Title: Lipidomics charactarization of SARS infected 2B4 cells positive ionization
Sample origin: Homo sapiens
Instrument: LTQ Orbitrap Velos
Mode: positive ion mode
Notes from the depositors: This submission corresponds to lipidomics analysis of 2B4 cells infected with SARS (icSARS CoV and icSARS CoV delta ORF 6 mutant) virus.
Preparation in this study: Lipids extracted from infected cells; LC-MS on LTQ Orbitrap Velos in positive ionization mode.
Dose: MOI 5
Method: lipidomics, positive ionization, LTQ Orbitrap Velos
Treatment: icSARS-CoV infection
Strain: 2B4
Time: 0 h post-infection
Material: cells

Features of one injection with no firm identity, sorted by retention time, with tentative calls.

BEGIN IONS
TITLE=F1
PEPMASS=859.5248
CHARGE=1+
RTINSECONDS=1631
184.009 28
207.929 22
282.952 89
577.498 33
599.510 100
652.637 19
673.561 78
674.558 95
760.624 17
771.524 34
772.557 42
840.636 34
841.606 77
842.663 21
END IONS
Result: Ion formula probably C45H80O13P+. A better scan would help confirm this.

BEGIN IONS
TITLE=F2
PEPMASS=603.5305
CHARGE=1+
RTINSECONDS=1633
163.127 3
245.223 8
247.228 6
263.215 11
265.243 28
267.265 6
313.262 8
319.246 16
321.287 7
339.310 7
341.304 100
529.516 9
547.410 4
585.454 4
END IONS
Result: Ion formula probably C39H71O4+.
Fragment ions: 341.304: C21H41O3+

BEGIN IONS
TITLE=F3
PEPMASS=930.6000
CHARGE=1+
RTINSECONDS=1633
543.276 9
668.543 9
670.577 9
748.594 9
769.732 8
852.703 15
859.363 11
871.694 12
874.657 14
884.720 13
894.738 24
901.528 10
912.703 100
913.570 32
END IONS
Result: Ion formula probably C49H89NO13P+. A better scan would help confirm this. Much of the strong signal is not assigned to this ion.

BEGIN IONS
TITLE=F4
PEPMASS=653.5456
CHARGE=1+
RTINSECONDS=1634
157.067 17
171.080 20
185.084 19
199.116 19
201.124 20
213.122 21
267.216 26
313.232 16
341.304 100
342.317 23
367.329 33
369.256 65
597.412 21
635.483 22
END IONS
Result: Ion formula C43H73O4+; adduct and structure open. A better scan would help confirm this. Much of the strong signal is not assigned to this ion.

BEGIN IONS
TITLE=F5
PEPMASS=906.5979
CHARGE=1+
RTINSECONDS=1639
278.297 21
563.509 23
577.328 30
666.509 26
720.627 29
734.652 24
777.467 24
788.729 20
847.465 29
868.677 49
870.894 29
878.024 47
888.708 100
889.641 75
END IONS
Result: Ion formula probably C47H89NO13P+. This ion alone may not settle the call. Much of the strong signal is not assigned to this ion.

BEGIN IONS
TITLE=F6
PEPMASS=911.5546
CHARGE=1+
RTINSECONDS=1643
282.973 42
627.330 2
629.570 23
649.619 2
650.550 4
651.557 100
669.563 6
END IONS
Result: Tentatively the lipid PI 38:3 (C47H85O13P, [M+Na]+). A better scan would help confirm this.

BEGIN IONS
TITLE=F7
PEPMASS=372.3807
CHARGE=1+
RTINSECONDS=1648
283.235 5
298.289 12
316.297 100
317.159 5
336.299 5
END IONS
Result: Ion formula probably C23H50NO2+. A better scan would help confirm this. Much of the strong signal is not assigned to this ion.

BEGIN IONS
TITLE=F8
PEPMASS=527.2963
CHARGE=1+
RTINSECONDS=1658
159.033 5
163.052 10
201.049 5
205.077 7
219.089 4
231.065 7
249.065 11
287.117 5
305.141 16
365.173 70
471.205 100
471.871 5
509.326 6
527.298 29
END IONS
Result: Ion formula probably C31H43O7+. A better scan would help confirm this.

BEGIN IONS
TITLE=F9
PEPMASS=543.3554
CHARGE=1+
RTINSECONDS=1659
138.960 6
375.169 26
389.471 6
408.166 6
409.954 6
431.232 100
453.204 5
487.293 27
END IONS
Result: C33H52O4P+; most likely C33H51O4P as [M+H]+. No structure assigned.
Fragment ions: 487.293: C29H44O4P+ | 431.232: C25H36O4P+ | 375.169: C21H28O4P+

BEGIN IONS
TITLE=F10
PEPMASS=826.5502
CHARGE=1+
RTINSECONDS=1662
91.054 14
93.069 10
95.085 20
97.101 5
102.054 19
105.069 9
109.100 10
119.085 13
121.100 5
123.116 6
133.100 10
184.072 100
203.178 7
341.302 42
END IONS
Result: C45H81NO10P+; most likely C45H80NO10P as [M+H]+. No structure assigned. Likely class: Glycerophospholipids. A better scan would help confirm this.
Fragment ions: 341.302: C21H41O3+ | 203.178: C15H23+ | 184.072: C5H15NO4P+ | 133.100: C10H13+ | 123.116: C9H15+ | 121.100: C9H13+ | 119.085: C9H11+ | 109.100: C8H13+ | 105.069: C8H9+ | 102.054: C4H8NO2+ | 97.101: C7H13+ | 95.085: C7H11+ | 93.069: C7H9+ | 91.054: C7H7+
Ranked candidates for C45H80NO10P [M+H]+: 0.20 CCCCCC=CCC=CCC=CCC=CCCCC(=O)OC(COC(=O)CCCCCCCCCCCCCCCCC)COP(=O)(O)OCCNCC(=O)O | 0.80 other

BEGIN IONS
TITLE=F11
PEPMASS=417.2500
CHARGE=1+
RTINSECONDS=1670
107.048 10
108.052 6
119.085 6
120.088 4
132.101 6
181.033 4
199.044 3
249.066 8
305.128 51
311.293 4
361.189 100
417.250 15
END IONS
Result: Precursor loses C4H8 to 361.189. Tentative formulas, best first: C27H33N2O2+ 0.78. Top candidate: [M+H]+ of C27H32N2O2. Assuming C27H33N2O2+: fragments: 361.189 C23H25N2O2+, 305.128 C19H17N2O2+, 249.066 C15H9N2O2+, 132.101 C6H14NO2+, 119.085 C9H11+, 107.048 C7H7O+. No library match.

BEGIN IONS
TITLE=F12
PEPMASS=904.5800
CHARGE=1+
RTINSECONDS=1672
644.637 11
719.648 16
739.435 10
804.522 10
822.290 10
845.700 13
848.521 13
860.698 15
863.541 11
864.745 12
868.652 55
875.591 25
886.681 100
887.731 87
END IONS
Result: Ion formula probably C47H87NO13P+. A better scan would help confirm this. Much of the strong signal is not assigned to this ion.

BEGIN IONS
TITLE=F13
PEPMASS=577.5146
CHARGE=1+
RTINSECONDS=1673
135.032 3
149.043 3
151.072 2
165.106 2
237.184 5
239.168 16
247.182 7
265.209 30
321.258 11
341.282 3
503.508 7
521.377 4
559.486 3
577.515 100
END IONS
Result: Ion formula probably C37H69O4+. A better scan would help confirm this.

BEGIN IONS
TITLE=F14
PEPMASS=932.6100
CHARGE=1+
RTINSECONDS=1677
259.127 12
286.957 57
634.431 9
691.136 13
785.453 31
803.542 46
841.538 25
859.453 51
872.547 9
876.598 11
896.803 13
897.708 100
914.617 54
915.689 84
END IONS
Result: Ion formula probably C49H91NO13P+. A better scan would help confirm this. Much of the strong signal is not assigned to this ion.

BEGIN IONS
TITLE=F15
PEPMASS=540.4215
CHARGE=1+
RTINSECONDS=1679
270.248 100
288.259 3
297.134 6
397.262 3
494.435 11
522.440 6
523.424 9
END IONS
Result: Ion formula probably C31H58NO6+. A better scan would help confirm this. Much of the strong signal is not assigned to this ion.

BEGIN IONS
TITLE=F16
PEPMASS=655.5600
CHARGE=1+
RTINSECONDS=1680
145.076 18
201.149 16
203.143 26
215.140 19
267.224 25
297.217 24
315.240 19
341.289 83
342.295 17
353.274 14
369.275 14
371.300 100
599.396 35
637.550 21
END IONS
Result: Ion formula probably C43H75O4+. A better scan would help confirm this.

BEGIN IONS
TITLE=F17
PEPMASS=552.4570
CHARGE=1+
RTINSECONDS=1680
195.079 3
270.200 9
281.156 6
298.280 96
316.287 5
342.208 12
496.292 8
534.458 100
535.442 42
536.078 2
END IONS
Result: Ion formula probably C33H62NO5+. A better scan would help confirm this. Much of the strong signal is not assigned to this ion.

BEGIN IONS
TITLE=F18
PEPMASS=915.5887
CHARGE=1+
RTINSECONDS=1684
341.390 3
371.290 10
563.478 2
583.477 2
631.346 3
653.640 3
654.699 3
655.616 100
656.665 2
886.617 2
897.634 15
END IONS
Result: Probably PI 40:4, C49H87O13P, as [M+H]+. A better scan would help confirm this.
Fragment ions: 371.290: C25H39O2+

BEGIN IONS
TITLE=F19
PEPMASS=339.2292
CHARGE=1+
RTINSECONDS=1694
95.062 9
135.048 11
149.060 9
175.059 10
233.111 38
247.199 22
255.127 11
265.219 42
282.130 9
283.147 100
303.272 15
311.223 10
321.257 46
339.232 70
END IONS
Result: Ion formula C23H31O2+; adduct and structure open. A better scan would help confirm this. Much of the strong signal is not assigned to this ion.

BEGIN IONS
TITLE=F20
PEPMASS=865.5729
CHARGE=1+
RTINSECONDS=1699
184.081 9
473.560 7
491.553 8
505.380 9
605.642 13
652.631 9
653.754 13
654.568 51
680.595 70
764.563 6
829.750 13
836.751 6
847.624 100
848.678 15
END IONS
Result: Ion formula C45H86O13P+; adduct and structure open. This ion alone may not settle the call.

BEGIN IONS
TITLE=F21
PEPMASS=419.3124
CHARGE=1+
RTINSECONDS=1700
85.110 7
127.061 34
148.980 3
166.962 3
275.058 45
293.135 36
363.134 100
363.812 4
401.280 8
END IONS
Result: Ion formula C26H43O4+; adduct and structure open. A better scan would help confirm this. Much of the strong signal is not assigned to this ion.

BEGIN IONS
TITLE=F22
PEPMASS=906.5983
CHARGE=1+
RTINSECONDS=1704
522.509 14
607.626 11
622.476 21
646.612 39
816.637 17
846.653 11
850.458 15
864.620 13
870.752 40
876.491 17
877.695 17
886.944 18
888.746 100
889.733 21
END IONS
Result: Ion formula probably C47H89NO13P+. This ion alone may not settle the call. Much of the strong signal is not assigned to this ion.

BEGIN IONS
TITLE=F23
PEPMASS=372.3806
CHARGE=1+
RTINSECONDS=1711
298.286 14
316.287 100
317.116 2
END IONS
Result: Ion formula probably C23H50NO2+. A better scan would help confirm this. Much of the strong signal is not assigned to this ion.

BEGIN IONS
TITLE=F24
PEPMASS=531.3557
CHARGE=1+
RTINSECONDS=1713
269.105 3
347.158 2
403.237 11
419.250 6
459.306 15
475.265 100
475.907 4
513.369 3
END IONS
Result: Ion formula probably C32H52O4P+. A better scan would help confirm this. Much of the strong signal is not assigned to this ion.

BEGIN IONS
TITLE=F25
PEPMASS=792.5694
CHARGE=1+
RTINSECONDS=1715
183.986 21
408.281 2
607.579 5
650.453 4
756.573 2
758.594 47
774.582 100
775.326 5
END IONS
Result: Ion formula probably C42H83NO10P+. A better scan would help confirm this. Much of the strong signal is not assigned to this ion.

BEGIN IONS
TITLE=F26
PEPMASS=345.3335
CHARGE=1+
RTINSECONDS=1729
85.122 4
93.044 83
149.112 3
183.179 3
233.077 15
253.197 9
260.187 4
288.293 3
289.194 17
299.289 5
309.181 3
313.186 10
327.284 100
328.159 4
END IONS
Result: Ion formula probably C21H45O3+. A better scan would help confirm this. Much of the strong signal is not assigned to this ion.

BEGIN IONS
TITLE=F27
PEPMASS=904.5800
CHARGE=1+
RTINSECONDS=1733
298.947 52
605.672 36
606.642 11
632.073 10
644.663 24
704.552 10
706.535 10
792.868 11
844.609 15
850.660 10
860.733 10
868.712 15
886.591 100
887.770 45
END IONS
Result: Ion formula probably C47H87NO13P+. A better scan would help confirm this.

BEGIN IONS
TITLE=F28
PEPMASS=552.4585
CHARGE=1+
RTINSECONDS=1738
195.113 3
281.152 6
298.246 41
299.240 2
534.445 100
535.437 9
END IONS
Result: Ion formula probably C33H62NO5+. A better scan would help confirm this.
Fragment ions: 534.445: C33H60NO4+

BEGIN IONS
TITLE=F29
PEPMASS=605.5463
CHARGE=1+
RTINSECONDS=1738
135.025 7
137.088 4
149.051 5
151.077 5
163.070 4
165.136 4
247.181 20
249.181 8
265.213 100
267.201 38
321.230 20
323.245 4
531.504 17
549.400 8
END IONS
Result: C39H73O4+; most likely C39H74O5 as [M+H-H2O]+. No structure assigned. A better scan would help confirm this.
Fragment ions: 265.213: C17H29O2+
